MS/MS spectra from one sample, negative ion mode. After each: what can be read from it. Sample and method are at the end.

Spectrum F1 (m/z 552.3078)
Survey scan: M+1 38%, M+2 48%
506.318 / 11
492.321 / 7
327.236 / 18
283.241 / 11 C21H31-
281.246 / 100 C18H33O2-
258.928 / 7
242.086 / 7
224.072 / 14 C14H10NO2-
Likely formula C29H48NO7P ([M-H]-, ion C29H47NO7P-). Class: Glycerophospholipids. A better scan would help confirm this. (p = 0.90). Retention time: 179 s.
Candidates for C29H48NO7P [M-H]-, with the chance of each: CCC=CCC=CCC=CCC=CCC=CCC=CCCC(=O)OCC(O)COP(=O)(O)OCCN(C)C (in silico), p=12% | none of these, p=88%

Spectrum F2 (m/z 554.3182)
504.303 / 64 C23H48NNaO7P- (C4H2 lost)
490.349 / 32
490.321 / 48
490.299 / 32
480.301 / 32
357.274 / 32
329.237 / 32
279.230 / 100
255.237 / 32
224.067 / 16
Tentatively the lipid LPE 22:2 (C27H52NO7P, [M+Na-2H]-). This ion alone may not settle the call. (p = 0.52). Retention time: 179 s.

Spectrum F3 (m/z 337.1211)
207.107 / 40
203.111 / 40
164.075 / 60 C6H14NO2S-
147.049 / 60 C6H11O2S-
141.062 / 40
91.055 / 40 C7H7-
82.033 / 20
74.019 / 20
46.997 / 100 CH3S-
42.000 / 20
Likely formula C16H22N2O4S ([M-H]-, ion C16H21N2O4S-). A better scan would help confirm this. (p = 0.71). Retention time: 180 s.
Candidates for C16H22N2O4S [M-H]-, with the chance of each: N-acetyl-methionyl-phenylalanine, CSCCC(NC(C)=O)C(=O)NC(Cc1ccccc1)C(=O)O, p=27% | CSCCCC(NC=O)C(=O)NC(Cc1ccccc1)C(=O)O (in silico), p=3% | none of these, p=70%

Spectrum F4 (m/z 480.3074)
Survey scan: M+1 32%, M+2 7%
417.123 / 22
400.217 / 7
345.088 / 18
344.079 / 11
284.270 / 7
283.264 / 24 C18H35O2-
256.239 / 7
255.235 / 100 C16H31O2-
224.065 / 11
142.065 / 7
Likely formula C23H48NO7P ([M-H]-, ion C23H47NO7P-). Class: Glycerophospholipids. A better scan would help confirm this. (p = 0.77). Retention time: 180 s.
Candidates for C23H48NO7P [M-H]-, with the chance of each: CCCCCCCCCCCCCCCC(=O)OCC(O)COP(=O)(O)OCCN(C)C, p=28% | CCCCCCCCCCCCCCCC(=O)OC(COCC)COP(=O)(O)OCCN, p=9% | CCCCCCCCCCCCCCCC(=O)OCC(CO)OP(=O)(O)OCCN(C)C, p=3% | none of these, p=60%

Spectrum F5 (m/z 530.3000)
481.315 / 11
480.310 / 60
478.289 / 5
465.309 / 5
464.309 / 15
305.250 / 8
255.230 / 100 C16H31O2-
253.219 / 11 C16H29O2-
224.057 / 5
Tentatively the lipid LPC 16:0 (C24H50NO7P, [M+Cl]-). (p = 0.67). Retention time: 181 s.

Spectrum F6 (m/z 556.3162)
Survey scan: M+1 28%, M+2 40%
506.321 / 74
480.316 / 5
281.246 / 100 C18H33O2-
255.228 / 7
Tentatively the lipid LPC 18:1 (C26H52NO7P, [M+Cl]-). (p = 0.56). Retention time: 181 s.

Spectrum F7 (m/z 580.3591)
528.304 / 8
509.354 / 8
508.337 / 21 C25H51NO7P- (C3H4O2 lost)
506.324 / 100 C25H49NO7P- (C3H6O2 lost)
305.245 / 8
283.255 / 21
282.253 / 12
281.258 / 60
272.059 / 4
224.063 / 4
Tentatively the lipid LPC 18:1 (C26H52NO7P, [M+CH3COO]-). A better scan would help confirm this. (p = 0.61). Retention time: 181 s.

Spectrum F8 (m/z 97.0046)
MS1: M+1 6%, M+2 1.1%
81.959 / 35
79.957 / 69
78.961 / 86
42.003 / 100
Likely inorganic or metal-containing ion. (p = 0.80). Retention time: 181 s.

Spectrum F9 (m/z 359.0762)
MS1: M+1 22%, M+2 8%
313.070 / 49 C17H13O6- (CH2O2 lost)
297.067 / 100
285.074 / 39 C16H13O5- (C2H2O3 lost)
269.050 / 29
253.087 / 55 C16H13O3-
151.041 / 100 C8H7O3-
150.034 / 39
121.027 / 29
119.050 / 29 C8H7O-
72.994 / 96 C2HO3-
Ion formula probably C18H15O8-. (p = 0.85). Retention time: 182 s.

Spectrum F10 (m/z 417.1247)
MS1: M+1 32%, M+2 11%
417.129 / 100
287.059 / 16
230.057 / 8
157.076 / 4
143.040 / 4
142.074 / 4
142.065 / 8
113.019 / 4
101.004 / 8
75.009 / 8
Low-mass fragments fit 75.009 C2H3O3-. Candidate ion formulas, none certain: C19H21N4O5S-, score 0.10. Retention time: 182 s.

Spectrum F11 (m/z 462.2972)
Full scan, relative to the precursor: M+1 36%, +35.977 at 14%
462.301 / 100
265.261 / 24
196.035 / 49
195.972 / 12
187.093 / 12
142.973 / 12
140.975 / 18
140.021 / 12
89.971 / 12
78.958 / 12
Ion formula C23H45NO6P-; adduct and structure open. A better scan would help confirm this. Retention time: 182 s.

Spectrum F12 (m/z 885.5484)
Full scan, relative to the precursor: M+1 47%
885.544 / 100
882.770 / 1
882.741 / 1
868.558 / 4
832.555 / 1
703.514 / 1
Ion formula probably C47H82O13P-. A better scan would help confirm this. Retention time: 182 s.

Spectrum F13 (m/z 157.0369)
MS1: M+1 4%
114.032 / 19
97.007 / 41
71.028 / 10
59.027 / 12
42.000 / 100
Ion formula C4H5N4O3-; adduct and structure open. A better scan would help confirm this. Much of the strong signal is not assigned to this ion. Retention time: 183 s.

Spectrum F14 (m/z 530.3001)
481.306 / 5
480.304 / 58
478.298 / 5
478.286 / 9
305.241 / 7
256.239 / 5
255.233 / 100 C16H31O2-
253.210 / 9
242.077 / 5
224.072 / 12
Likely the lipid LPC 16:0 (C24H50NO7P, [M+Cl]-). (p = 0.83). Retention time: 183 s.

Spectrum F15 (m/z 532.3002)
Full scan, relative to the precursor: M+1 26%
482.311 / 6
480.304 / 56
335.300 / 9
307.264 / 12
307.250 / 9 C16H35O5-
283.262 / 12 C18H35O2-
256.239 / 9
255.230 / 100 C16H31O2-
224.063 / 6
Ion formula probably C24H48NNaO8P-. This ion alone may not settle the call. (p = 0.62). Retention time: 184 s.

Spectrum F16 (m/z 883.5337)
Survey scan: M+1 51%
883.521 / 100
847.607 / 2
552.296 / 10
417.232 / 1
353.045 / 1
328.236 / 1
327.229 / 2 C15H36O5P-
283.253 / 1
283.243 / 1 C21H31-
224.065 / 1
Likely formula C47H81O13P ([M-H]-, ion C47H80O13P-). A better scan would help confirm this. (p = 0.71). Retention time: 184 s.

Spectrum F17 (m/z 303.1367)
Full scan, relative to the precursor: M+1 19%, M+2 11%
261.135 / 40
130.083 / 100
100.003 / 20 C3H2NO3-
98.060 / 40 C5H8NO-
97.038 / 20
83.051 / 20 C5H7O-
74.020 / 20
58.028 / 20
46.995 / 80 CH3S-
42.999 / 20
Likely formula C13H24N2O4S ([M-H]-, ion C13H23N2O4S-). Class: Carboxylic acids and derivatives. A better scan would help confirm this. (p = 0.93). Retention time: 185 s.
Candidates for C13H24N2O4S [M-H]-, with the chance of each: N-acetyl-methionyl-isoleucine, CCC(C)C(NC(=O)C(CCSC)NC(C)=O)C(=O)O, p=14% | N-acetyl-methionyl-leucine, CSCCC(NC(C)=O)C(=O)NC(CC(C)C)C(=O)O, p=10% | none of these, p=76%

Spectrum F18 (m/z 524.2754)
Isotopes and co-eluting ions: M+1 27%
524.269 / 9
464.301 / 9
462.292 / 15
328.239 / 11
327.226 / 100
283.243 / 41 C21H31-
229.195 / 7 C17H25-
214.044 / 9
196.041 / 16
140.013 / 5
Likely formula C27H44NO7P ([M-H]-, ion C27H43NO7P-). Class: Glycerophospholipids. (p = 0.95). Retention time: 185 s.

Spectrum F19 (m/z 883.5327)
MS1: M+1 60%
883.534 / 100 C47H80O13P- (precursor)
880.738 / 3
579.276 / 1
530.315 / 1
524.272 / 2
508.325 / 2
417.244 / 1
327.226 / 1
281.249 / 2 C18H33O2-
241.009 / 1
Ion formula probably C47H80O13P-. (p = 0.77). Retention time: 185 s.

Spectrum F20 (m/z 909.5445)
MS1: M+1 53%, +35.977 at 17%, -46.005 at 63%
909.547 / 27 C49H82O13P- (precursor)
884.520 / 14
883.526 / 100 C47H80O13P- (C2H2 lost)
Ion formula probably C49H82O13P-. A better scan would help confirm this. (p = 0.72). Retention time: 185 s.

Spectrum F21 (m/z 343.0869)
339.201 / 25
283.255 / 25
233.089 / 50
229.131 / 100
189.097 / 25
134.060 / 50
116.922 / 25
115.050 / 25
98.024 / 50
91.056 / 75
Ion formula probably C15H20ClN2O3S-. This ion alone may not settle the call. Retention time: 187 s.

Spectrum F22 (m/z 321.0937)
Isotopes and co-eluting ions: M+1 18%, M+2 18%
235.084 / 34 C10H19O2S2- (C2H2N2O2 lost)
187.089 / 68
181.094 / 34
148.047 / 34
146.062 / 34 C9H8NO-
98.020 / 17
91.053 / 17
46.996 / 100 CH3S-
43.002 / 17
41.999 / 17 CNO-
[M-H]- of C12H22N2O4S2; a weak lead is CSCCC(NC(=O)C(CCSC)NC(C)=O)C(=O)O or something close to it. Class: Carboxylic acids and derivatives. A better scan would help confirm this. (p = 0.70). Retention time: 188 s.
Candidates for C12H22N2O4S2 [M-H]-, with the chance of each: CSCCC(NC(=O)C(CCSC)NC(C)=O)C(=O)O, p=70% | none of these, p=30%

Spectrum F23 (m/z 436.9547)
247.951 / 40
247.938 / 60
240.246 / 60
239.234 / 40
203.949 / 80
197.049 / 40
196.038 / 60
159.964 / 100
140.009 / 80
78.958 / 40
Likely inorganic or metal-containing ion. (p = 0.65). Retention time: 189 s.

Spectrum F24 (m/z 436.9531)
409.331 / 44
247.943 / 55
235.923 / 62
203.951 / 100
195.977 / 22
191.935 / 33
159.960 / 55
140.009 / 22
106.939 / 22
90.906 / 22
Likely inorganic or metal-containing ion. (p = 0.65) The spectrum may be mixed. Retention time: 190 s.

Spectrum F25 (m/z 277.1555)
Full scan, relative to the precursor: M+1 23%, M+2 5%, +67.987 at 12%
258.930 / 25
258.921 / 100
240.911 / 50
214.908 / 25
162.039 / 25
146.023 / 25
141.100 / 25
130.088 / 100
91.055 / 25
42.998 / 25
Ion formula C15H21N2O3-; adduct and structure open. A better scan would help confirm this. Much of the strong signal is not assigned to this ion. Retention time: 191 s.

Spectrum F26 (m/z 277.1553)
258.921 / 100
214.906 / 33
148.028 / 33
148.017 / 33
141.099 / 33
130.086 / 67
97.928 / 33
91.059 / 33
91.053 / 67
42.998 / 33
Ion formula probably C15H21N2O3-. A better scan would help confirm this. Much of the strong signal is not assigned to this ion. Retention time: 193 s.

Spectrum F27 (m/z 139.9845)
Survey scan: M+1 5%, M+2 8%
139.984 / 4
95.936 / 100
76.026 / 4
Ion formula probably C2H6NO2S2-. A better scan would help confirm this. Much of the strong signal is not assigned to this ion. Retention time: 193 s.

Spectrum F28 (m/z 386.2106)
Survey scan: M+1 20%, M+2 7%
352.222 / 67 C18H30N3O4- (H2S lost)
340.222 / 53 C17H30N3O4- (CH2S lost)
308.226 / 73 C18H30NO3- (H2N2OS lost)
291.202 / 100 C15H31O3S- (C3HN3O lost)
290.215 / 10
251.212 / 10 C15H27N2O-
239.213 / 14 C14H27N2O-
148.042 / 10
74.025 / 37 C2H4NO2-
41.999 / 14 CNO-
Likely formula C18H33N3O4S ([M-H]-, ion C18H32N3O4S-). Class: Carboxylic acids and derivatives. (p = 0.87). Retention time: 194 s.

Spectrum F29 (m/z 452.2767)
409.337 / 7
256.233 / 7
255.230 / 100 C16H31O2-
235.921 / 7
227.202 / 59 C14H27O2-
224.065 / 7
203.953 / 14
196.044 / 7
196.033 / 14
159.964 / 17
Likely the lipid LPE 16:0 (C21H44NO7P, [M-H]-). (p = 0.77). Retention time: 194 s.

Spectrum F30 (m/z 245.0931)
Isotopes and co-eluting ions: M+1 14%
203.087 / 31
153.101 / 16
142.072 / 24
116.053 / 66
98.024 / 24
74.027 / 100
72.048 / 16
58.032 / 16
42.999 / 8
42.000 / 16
Ion formula C13H13N2O3-; adduct and structure open. A better scan would help confirm this. Much of the strong signal is not assigned to this ion. Retention time: 194 s.

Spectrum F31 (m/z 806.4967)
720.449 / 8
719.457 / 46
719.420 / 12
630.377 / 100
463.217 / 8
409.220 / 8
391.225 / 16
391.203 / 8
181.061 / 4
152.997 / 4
Likely the lipid PS 36:3 (C42H76NO10P, [M+Na-2H]-). This ion alone may not settle the call. (p = 0.86). Retention time: 194 s.

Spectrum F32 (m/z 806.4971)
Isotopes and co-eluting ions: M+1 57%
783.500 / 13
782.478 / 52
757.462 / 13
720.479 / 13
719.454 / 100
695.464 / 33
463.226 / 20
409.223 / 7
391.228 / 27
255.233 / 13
Ion formula C42H74NNaO10P-; adduct and structure open. This ion alone may not settle the call. Retention time: 196 s.

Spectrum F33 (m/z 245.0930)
203.081 / 18 C11H11N2O2- (C2H2O lost)
159.090 / 12
116.047 / 47
98.024 / 23 C4H4NO2-
95.936 / 65
74.024 / 100 C2H4NO2- glycinate
72.042 / 6
58.030 / 18 C2H4NO-
42.003 / 12
41.997 / 12
Likely N-Acetyltryptophan, CC(=O)NC(Cc1c[nH]c2ccccc12)C(=O)O (C13H14N2O3, [M-H]-). Class: Carboxylic acids and derivatives. (p = 0.89). Retention time: 197 s.
Candidates for C13H14N2O3 [M-H]-, with the chance of each: N-Acetyltryptophan, CC(=O)NC(Cc1c[nH]c2ccccc12)C(=O)O, p=89% | none of these, p=11%

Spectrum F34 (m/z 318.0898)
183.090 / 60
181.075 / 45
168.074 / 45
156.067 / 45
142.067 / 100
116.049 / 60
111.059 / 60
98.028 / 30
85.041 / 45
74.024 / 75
Low-mass fragments fit 142.067 C10H8N-, 85.041 C3H5N2O-, 74.024 C2H4NO2-. Often a marker: 74.024 (glycinate); isomers are possible. Retention time: 197 s.

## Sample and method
Species: Homo sapiens
Mass spectrometer: ABI Sciex 6600 TripleTOF
Sample: genotype: wild type; material: Cultured cells; strain: PLC/PRF/5 (PLC) hepatocellular carcinoma cell line; chromatography: HILIC; ACQUITY UPLC BEH Amide (100 x 2.1mm,1.7um)
Data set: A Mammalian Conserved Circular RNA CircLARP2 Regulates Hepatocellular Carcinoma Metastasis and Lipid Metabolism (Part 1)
